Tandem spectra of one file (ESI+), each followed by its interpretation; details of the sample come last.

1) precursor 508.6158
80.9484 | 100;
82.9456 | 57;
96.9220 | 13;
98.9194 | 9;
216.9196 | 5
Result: Likely inorganic or metal-containing ion. Retention time: 43 s.

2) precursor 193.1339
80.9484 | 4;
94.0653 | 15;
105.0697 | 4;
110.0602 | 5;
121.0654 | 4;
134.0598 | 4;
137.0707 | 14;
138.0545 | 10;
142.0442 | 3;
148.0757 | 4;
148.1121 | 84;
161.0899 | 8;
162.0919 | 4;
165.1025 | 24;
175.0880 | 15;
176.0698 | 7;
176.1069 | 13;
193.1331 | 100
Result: Best ion formula, uncertain: C11H17N2O+. Retention time: 58 s.
Peak formulas, by exact mass: 94.0653 C6H8N+; 105.0697 C8H9+; 110.0602 C6H8NO+; 121.0654 C8H9O+; 134.0598 C8H8NO+; 137.0707 C7H9N2O+; 148.0757 C9H10NO+; 148.1121 C10H14N+; 165.1025 C9H13N2O+; 176.1069 C11H14NO+; 193.1331 C11H17N2O+ precursor

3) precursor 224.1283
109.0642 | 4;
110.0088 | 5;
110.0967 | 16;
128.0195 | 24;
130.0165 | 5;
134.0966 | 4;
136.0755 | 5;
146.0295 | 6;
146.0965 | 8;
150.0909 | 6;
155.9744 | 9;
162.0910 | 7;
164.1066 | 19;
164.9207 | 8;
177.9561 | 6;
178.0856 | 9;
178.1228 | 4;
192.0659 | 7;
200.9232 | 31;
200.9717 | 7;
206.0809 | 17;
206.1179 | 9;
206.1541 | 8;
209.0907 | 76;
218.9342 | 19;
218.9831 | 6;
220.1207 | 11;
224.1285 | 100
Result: Best ion formula, uncertain: C12H18NO3+. This scan alone may not settle the call. Retention time: 67 s.

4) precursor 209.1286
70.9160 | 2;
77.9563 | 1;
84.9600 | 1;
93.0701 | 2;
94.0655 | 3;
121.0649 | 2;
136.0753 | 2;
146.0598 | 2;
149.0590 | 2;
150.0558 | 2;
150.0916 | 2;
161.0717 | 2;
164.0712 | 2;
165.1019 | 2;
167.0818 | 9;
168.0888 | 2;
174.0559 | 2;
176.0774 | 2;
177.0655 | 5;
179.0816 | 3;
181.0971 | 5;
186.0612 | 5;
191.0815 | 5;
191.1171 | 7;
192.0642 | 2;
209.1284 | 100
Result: Best ion formula, uncertain: C11H17N2O2+. Retention time: 71 s.
Peak formulas, by exact mass: 93.0701 C7H9+; 94.0655 C6H8N+; 121.0649 C8H9O+; 136.0753 C8H10NO+; 146.0598 C9H8NO+; 150.0558 C8H8NO2+; 150.0916 C9H12NO+; 161.0717 C9H9N2O+; 164.0712 C9H10NO2+; 165.1019 C9H13N2O+; 167.0818 C8H11N2O2+; 179.0816 C9H11N2O2+; 181.0971 C9H13N2O2+; 209.1284 C11H17N2O2+ precursor

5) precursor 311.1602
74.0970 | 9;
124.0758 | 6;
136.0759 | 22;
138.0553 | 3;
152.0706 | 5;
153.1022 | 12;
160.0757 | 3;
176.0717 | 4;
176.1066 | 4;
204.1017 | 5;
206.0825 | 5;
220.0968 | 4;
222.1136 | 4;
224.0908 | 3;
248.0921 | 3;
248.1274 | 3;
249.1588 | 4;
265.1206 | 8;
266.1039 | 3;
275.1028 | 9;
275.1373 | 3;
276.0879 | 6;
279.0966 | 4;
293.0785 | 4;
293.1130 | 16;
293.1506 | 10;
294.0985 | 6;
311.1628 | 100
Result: Best ion formula, uncertain: C15H23N2O5+. This spectrum alone may not be enough to confirm it. Retention time: 72 s.
Peak formulas, by exact mass: 74.0970 C4H12N+; 124.0758 C7H10NO+; 136.0759 C8H10NO+; 138.0553 C7H8NO2+; 152.0706 C8H10NO2+; 153.1022 C8H13N2O+; 160.0757 C10H10NO+; 176.0717 C10H10NO2+; 176.1066 C11H14NO+; 204.1017 C12H14NO2+; 206.0825 C11H12NO3+; 220.0968 C12H14NO3+; 222.1136 C12H16NO3+; 248.0921 C13H14NO4+; 266.1039 C13H16NO5+; 293.1506 C15H21N2O4+; 311.1628 C15H23N2O5+ precursor

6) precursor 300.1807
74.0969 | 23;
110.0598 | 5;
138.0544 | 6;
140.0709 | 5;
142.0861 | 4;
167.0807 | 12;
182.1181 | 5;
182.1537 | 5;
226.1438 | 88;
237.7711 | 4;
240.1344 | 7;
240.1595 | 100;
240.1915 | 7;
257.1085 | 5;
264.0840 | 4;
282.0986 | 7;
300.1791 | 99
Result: Mass differences fit C2H4O2 to 240.1595. By mass alone: 74.0969 C4H12N+. Retention time: 76 s.

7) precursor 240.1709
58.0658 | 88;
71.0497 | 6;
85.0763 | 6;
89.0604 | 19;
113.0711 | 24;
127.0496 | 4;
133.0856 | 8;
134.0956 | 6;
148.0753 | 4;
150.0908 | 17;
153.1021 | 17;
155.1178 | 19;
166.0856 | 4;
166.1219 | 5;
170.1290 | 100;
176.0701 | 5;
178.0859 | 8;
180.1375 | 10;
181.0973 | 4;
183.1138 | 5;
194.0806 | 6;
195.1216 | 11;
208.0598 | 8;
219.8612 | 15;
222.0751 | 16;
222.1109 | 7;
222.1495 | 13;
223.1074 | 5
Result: Best ion formula, uncertain: C12H22N3O2+. Retention time: 77 s.
Peak formulas, by exact mass: 58.0658 C3H8N+; 71.0497 C4H7O+; 85.0763 C4H9N2+; 113.0711 C5H9N2O+; 153.1021 C8H13N2O+; 155.1178 C8H15N2O+; 170.1290 C8H16N3O+; 181.0973 C9H13N2O2+; 183.1138 C9H15N2O2+

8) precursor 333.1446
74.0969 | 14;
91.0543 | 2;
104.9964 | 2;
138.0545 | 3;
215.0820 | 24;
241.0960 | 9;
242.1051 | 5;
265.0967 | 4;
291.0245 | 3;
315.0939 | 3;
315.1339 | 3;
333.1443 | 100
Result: Mass differences fit H2O to 315.1339. By mass alone: 91.0543 C7H7+, 74.0969 C4H12N+. Retention time: 78 s.

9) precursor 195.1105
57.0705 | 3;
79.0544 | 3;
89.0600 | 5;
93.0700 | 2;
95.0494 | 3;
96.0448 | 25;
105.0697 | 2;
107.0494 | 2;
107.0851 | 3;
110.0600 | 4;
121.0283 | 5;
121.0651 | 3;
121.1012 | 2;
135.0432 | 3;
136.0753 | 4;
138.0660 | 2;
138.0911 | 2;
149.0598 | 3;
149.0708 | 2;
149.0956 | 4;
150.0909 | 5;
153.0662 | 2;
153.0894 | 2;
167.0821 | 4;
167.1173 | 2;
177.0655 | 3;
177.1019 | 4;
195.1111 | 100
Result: By mass alone: 89.0600 C4H9O2+, 57.0705 C4H9+. Retention time: 89 s.

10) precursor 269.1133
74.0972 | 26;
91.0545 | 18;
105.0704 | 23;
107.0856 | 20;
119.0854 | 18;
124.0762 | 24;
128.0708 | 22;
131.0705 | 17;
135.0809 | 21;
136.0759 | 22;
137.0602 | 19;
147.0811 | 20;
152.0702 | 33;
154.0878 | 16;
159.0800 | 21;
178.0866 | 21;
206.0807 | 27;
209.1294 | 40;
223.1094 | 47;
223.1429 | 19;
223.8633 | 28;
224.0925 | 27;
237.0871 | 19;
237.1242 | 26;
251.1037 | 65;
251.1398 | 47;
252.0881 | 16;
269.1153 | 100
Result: Ion C12H17N2O5+, likely [M+H]+ of C12H16N2O5; structure open. Retention time: 96 s.
Possible structures for C12H16N2O5 [M+H]+ (probability): NC(CC(=O)NCCc1ccc(O)c(O)c1)C(=O)O (42%); NC(=O)CC(NCCc1ccc(O)c(O)c1)C(=O)O (9%); C=CCC1(C(C)CCC(=O)O)C(=O)NC(=O)NC1=O (4%); NC(CC(=O)O)C(=O)NCCc1ccc(O)c(O)c1 (3%); something else (42%)
Peak formulas, by exact mass: 74.0972 C4H12N+; 91.0545 C7H7+; 105.0704 C8H9+; 107.0856 C8H11+; 119.0854 C9H11+; 124.0762 C7H10NO+; 128.0708 C6H10NO2+; 131.0705 C6H11O3+; 135.0809 C9H11O+; 136.0759 C8H10NO+; 137.0602 C8H9O2+; 147.0811 C10H11O+; 152.0702 C8H10NO2+; 159.0800 C11H11O+; 178.0866 C10H12NO2+; 223.1094 C11H15N2O3+; 224.0925 C11H14NO4+; 237.0871 C11H13N2O4+; 251.1037 C12H15N2O4+; 252.0881 C12H14NO5+; 269.1153 C12H17N2O5+ precursor

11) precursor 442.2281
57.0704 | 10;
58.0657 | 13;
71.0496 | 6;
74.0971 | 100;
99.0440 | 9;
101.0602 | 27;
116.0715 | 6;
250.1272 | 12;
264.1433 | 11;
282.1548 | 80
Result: By mass alone: 101.0602 C5H9O2+, 99.0440 C5H7O2+, 74.0971 C4H12N+, 71.0496 C4H7O+, 58.0657 C3H8N+, 57.0704 C4H9+. Retention time: 105 s.

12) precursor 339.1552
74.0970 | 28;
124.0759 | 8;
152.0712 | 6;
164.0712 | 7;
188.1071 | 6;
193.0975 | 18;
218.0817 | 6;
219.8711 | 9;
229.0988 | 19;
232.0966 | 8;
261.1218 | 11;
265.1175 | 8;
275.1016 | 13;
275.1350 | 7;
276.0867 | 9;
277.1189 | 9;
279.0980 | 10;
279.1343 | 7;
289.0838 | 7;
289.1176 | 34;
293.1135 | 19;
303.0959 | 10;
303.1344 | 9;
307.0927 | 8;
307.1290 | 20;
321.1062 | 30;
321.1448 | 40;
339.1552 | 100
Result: Best ion formula, uncertain: C16H23N2O6+. Retention time: 106 s.
Peak formulas, by exact mass: 74.0970 C4H12N+; 124.0759 C7H10NO+; 152.0712 C8H10NO2+; 164.0712 C9H10NO2+; 188.1071 C12H14NO+; 193.0975 C10H13N2O2+; 218.0817 C12H12NO3+; 229.0988 C13H13N2O2+; 232.0966 C13H14NO3+; 276.0867 C14H14NO5+; 277.1189 C14H17N2O4+; 279.0980 C13H15N2O5+; 279.1343 C14H19N2O4+; 293.1135 C14H17N2O5+; 303.1344 C16H19N2O4+; 307.1290 C15H19N2O5+; 321.1448 C16H21N2O5+; 339.1552 C16H23N2O6+ precursor

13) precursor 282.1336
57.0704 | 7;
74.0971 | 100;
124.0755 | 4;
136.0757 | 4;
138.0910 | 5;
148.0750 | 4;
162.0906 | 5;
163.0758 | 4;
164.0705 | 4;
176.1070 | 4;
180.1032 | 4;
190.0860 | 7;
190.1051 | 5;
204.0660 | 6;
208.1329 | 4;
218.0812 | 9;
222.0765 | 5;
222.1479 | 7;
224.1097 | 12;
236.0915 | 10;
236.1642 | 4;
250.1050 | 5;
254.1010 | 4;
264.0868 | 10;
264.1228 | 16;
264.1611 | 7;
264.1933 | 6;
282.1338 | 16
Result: Ion C14H20NO5+, likely [M+H]+ of C14H19NO5; structure open. Retention time: 122 s.
Peak formulas, by exact mass: 57.0704 C4H9+; 74.0971 C4H12N+; 138.0910 C8H12NO+; 190.0860 C11H12NO2+; 204.0660 C11H10NO3+; 208.1329 C12H18NO2+; 218.0812 C12H12NO3+; 222.0765 C11H12NO4+; 236.0915 C12H14NO4+; 282.1338 C14H20NO5+ precursor

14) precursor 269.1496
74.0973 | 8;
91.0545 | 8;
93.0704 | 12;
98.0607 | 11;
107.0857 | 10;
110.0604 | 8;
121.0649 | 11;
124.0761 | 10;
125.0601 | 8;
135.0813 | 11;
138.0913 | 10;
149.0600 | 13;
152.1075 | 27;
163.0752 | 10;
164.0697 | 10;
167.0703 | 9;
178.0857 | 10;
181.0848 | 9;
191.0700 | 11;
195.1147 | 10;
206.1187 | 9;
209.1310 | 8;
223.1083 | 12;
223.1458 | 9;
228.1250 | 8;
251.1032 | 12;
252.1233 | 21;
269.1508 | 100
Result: Ion C13H21N2O4+, likely [M+H]+ of C13H20N2O4; structure open. Retention time: 123 s.
Possible structures for C13H17NO4 [M+NH4]+ (probability): Alibendol, C=CCc1cc(OC)c(O)c(C(=O)NCCO)c1 (12%); something else (88%)
Peak formulas, by exact mass: 74.0973 C4H12N+; 91.0545 C7H7+; 93.0704 C7H9+; 98.0607 C5H8NO+; 107.0857 C8H11+; 110.0604 C6H8NO+; 121.0649 C8H9O+; 124.0761 C7H10NO+; 125.0601 C7H9O2+; 135.0813 C9H11O+; 138.0913 C8H12NO+; 149.0600 C9H9O2+; 152.1075 C9H14NO+; 163.0752 C10H11O2+; 167.0703 C9H11O3+; 191.0700 C11H11O3+; 206.1187 C12H16NO2+; 223.1083 C11H15N2O3+; 223.1458 C12H19N2O2+; 252.1233 C13H18NO4+; 269.1508 C13H21N2O4+ precursor

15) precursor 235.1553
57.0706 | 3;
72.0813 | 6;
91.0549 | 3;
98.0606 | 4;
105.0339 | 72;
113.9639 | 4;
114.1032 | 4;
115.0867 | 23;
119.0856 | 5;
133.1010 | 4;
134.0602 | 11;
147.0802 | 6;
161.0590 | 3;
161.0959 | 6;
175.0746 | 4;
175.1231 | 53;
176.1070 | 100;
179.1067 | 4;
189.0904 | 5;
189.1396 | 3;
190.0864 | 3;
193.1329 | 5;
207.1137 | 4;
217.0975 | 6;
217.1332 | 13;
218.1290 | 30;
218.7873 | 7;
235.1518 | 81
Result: Mass differences fit NH3 to 218.1290. By mass alone: 115.0867 C5H11N2O+, 72.0813 C4H10N+. Retention time: 127 s.

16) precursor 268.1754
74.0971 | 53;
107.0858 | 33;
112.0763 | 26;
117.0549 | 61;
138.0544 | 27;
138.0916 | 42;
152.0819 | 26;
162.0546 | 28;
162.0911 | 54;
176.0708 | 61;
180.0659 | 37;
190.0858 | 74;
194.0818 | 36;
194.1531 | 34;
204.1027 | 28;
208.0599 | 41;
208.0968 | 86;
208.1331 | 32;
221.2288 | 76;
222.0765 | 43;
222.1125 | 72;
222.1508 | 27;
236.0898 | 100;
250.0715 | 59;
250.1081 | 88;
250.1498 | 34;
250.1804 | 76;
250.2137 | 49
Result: Best ion formula, uncertain: C11H26NO6+. This spectrum alone may not be enough to confirm it. Retention time: 127 s.

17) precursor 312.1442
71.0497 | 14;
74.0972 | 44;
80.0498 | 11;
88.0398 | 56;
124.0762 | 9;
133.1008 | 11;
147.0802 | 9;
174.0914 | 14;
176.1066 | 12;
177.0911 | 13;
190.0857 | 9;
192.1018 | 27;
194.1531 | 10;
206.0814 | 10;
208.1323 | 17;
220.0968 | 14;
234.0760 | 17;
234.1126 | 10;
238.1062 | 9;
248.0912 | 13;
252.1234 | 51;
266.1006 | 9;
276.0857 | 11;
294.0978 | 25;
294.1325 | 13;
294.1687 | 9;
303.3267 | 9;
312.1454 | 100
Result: Tentatively Domoic acid, CC(=CC=CC(C)C(=O)O)C1CNC(C(=O)O)C1CC(=O)O (C15H21NO6, [M+H]+). Retention time: 132 s.
Possible structures for C15H21NO6 [M+H]+ (probability): Domoic acid, CC(=CC=CC(C)C(=O)O)C1CNC(C(=O)O)C1CC(=O)O (65%); O=C(O)CC(C(=O)O)N(C(=O)C1CCCCC1)C(=O)C1CC1 (in silico) (5%); something else (30%)
Peak formulas, by exact mass: 71.0497 C4H7O+; 74.0972 C4H12N+; 80.0498 C5H6N+; 88.0398 C3H6NO2+; 124.0762 C7H10NO+; 133.1008 C10H13+; 147.0802 C10H11O+; 174.0914 C11H12NO+; 176.1066 C11H14NO+; 177.0911 C11H13O2+; 192.1018 C11H14NO2+; 206.0814 C11H12NO3+; 220.0968 C12H14NO3+; 234.0760 C12H12NO4+; 234.1126 C13H16NO3+; 252.1234 C13H18NO4+; 312.1454 C15H22NO6+ precursor

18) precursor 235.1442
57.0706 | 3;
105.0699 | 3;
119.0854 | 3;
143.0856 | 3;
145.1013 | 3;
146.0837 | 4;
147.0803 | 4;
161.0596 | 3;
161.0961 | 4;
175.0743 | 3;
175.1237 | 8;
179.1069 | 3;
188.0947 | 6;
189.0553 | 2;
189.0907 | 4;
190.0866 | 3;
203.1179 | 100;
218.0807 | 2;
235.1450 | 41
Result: Ion C13H19N2O2+, likely [M+H]+ of C13H18N2O2; structure open. Retention time: 139 s.
Peak formulas, by exact mass: 147.0803 C10H11O+; 161.0961 C11H13O+; 175.1237 C11H15N2+; 189.0907 C12H13O2+; 203.1179 C12H15N2O+; 235.1450 C13H19N2O2+ precursor

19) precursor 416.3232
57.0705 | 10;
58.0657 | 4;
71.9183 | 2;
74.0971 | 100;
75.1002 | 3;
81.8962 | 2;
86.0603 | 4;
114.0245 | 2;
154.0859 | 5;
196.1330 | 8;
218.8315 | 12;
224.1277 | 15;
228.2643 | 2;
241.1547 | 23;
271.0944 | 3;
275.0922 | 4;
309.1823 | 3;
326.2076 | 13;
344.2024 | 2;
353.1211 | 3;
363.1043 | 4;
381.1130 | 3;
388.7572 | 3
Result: By mass alone: 74.0971 C4H12N+, 57.0705 C4H9+. Retention time: 143 s.

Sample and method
Source given for the study: environmental samples
Acquired on: Q Exactive
Preparation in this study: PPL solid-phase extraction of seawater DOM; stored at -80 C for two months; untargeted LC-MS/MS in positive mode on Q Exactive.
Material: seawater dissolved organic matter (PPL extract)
Setting: CTD cast seawater
Method: LC-MS/MS positive mode, Q Exactive
Project: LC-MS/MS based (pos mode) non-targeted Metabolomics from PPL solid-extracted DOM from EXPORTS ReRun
Keywords: dom, EXPORTS, Marine Metabolomics
Repository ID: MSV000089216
